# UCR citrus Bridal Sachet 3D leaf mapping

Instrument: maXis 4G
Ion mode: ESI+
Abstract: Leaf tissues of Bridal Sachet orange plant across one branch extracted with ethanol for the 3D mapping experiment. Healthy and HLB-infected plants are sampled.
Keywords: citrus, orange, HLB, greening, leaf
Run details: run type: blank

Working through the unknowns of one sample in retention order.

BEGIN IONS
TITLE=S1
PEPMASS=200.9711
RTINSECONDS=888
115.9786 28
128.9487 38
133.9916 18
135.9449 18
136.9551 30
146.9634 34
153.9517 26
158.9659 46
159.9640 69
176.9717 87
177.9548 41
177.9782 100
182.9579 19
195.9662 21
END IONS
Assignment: Reads as inorganic or metal-containing ion. This scan alone may not settle the call.

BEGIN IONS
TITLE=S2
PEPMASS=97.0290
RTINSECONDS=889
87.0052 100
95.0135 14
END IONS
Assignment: Likely formula C5H4O2 ([M+H]+, ion C5H5O2+).

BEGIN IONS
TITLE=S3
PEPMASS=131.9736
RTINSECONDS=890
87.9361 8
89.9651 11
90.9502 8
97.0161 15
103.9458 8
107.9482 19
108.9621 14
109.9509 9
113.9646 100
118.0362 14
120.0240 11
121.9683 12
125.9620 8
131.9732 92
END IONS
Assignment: Likely iron adduct ion: FeC2H6NO2+. This scan alone may not settle the call.
